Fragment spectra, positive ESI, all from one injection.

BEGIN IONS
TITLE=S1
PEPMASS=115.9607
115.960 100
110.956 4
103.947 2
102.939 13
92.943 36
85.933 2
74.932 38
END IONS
Reads as inorganic or metal-containing ion. Estimated probability 0.80. RT 7.5 min.

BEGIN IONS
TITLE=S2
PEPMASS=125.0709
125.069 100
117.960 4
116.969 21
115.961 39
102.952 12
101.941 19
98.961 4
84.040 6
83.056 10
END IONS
Tentative composition C6H9N2O+. RT 7.4 min.

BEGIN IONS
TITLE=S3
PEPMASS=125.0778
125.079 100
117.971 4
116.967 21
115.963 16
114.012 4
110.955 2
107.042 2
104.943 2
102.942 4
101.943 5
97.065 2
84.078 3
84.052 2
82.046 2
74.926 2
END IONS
Reads as inorganic or metal-containing ion. Estimated probability 0.80. RT 7.5 min.

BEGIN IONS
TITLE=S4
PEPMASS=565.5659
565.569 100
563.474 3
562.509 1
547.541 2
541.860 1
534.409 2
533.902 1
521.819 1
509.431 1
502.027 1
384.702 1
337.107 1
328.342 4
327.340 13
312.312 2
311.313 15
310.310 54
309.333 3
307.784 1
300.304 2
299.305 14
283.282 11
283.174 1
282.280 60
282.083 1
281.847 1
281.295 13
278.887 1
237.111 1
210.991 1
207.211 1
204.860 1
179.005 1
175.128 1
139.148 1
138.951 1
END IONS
Likely N-[2-(hexadecanoylamino)ethyl]octadecanamide, CCCCCCCCCCCCCCCCCC(=O)NCCNC(=O)CCCCCCCCCCCCCCC or a close isomer (C36H72N2O2, [M+H]+). Estimated probability 0.71. RT 7.3 min.
Candidates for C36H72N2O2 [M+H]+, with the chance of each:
- N-[2-(hexadecanoylamino)ethyl]octadecanamide, CCCCCCCCCCCCCCCCCC(=O)NCCNC(=O)CCCCCCCCCCCCCCC, p=0.71
- none of these, p=0.29
Annotated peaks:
- 281.295 C18H37N2+
- 282.280 C18H36NO+
- 299.305 C18H39N2O+
- 310.310 C20H40NO+
- 565.569 C36H73N2O2+ (precursor)

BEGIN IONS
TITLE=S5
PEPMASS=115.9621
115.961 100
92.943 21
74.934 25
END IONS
Reads as inorganic or metal-containing ion. Estimated probability 0.80. RT 7.0 min.

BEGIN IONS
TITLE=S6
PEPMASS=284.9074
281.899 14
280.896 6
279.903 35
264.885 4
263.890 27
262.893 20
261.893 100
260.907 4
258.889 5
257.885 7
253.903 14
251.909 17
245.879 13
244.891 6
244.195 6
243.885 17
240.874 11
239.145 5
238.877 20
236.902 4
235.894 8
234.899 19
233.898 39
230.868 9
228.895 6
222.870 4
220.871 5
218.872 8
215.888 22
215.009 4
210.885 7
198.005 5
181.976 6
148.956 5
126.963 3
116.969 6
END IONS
Reads as inorganic or metal-containing ion. Estimated probability 0.80. RT 7.0 min.

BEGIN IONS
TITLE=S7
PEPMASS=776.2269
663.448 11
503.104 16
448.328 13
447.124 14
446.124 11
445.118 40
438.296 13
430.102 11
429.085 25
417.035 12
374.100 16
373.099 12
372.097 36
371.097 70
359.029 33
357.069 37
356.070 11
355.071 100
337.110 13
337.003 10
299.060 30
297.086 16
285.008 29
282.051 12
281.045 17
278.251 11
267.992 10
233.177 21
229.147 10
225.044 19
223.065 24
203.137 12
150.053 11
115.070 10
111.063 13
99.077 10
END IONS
Reads as siloxane background ion. A better scan would help confirm this. Estimated probability 0.93. RT 6.4 min.

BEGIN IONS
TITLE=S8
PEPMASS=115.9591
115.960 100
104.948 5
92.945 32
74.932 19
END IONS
Reads as inorganic or metal-containing ion. A better scan would help confirm this. Estimated probability 0.78. RT 7.2 min.

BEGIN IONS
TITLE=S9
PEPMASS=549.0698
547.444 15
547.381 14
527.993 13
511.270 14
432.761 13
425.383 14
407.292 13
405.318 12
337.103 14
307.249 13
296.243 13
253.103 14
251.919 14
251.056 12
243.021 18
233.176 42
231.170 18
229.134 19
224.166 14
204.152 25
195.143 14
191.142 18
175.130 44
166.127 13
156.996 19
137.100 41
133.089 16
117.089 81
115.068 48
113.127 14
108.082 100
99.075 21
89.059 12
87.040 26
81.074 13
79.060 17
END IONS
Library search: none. Formula: undetermined. Small ions: 108.082 C7H10N+, 89.059 C4H9O2+. RT 6.5 min.

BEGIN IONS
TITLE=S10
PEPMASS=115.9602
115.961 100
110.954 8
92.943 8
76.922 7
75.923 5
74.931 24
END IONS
Reads as inorganic or metal-containing ion. Estimated probability 0.80. RT 6.6 min.

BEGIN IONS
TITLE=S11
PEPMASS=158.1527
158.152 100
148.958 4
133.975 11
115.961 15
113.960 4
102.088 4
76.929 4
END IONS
Reads as inorganic or metal-containing ion. Estimated probability 0.80. RT 7.3 min.

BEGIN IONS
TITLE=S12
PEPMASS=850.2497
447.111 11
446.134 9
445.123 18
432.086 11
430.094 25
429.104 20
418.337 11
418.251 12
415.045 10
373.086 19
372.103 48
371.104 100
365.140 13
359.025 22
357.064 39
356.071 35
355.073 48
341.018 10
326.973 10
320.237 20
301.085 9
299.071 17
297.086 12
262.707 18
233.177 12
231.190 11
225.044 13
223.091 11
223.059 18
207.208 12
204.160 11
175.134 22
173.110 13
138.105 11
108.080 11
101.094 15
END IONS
Reads as siloxane background ion. A better scan would help confirm this. Estimated probability 0.93. RT 6.8 min.

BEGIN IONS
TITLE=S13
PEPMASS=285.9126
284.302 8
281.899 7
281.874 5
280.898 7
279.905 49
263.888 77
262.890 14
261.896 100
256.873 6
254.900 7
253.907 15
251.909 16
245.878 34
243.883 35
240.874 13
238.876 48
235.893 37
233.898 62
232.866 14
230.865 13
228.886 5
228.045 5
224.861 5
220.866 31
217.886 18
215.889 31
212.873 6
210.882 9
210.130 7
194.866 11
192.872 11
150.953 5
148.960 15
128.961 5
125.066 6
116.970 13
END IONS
Reads as inorganic or metal-containing ion. Estimated probability 0.80. RT 7.2 min.

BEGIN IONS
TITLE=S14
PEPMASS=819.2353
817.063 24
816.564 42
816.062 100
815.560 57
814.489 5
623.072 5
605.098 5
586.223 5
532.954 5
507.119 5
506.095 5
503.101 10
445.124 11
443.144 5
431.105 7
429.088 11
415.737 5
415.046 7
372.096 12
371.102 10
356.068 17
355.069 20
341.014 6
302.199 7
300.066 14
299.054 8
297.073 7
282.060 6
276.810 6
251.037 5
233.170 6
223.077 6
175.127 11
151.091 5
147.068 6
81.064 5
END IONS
Reads as siloxane background ion. A better scan would help confirm this. Estimated probability 0.93. RT 6.4 min.

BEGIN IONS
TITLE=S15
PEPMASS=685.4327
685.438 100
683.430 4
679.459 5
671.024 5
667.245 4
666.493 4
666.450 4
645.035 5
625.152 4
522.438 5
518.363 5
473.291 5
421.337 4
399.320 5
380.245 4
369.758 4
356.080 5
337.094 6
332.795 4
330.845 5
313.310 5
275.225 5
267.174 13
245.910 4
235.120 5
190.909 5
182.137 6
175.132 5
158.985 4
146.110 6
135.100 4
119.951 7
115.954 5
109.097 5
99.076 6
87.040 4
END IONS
Ion formula C42H63NaO4P+; adduct and structure open. This ion alone may not settle the call. RT 6.3 min.

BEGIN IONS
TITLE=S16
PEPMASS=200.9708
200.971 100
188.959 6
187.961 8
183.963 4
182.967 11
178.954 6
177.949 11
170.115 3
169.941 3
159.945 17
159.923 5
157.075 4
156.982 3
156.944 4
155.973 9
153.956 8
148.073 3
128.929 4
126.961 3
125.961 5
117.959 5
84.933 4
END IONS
Reads as inorganic or metal-containing ion. A better scan would help confirm this. Estimated probability 0.77. RT 7.4 min.

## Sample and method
Sample origin: Homo sapiens
MS platform: maXis
Material: feces
Clinical group: healthy
Project: DrugMetabolism
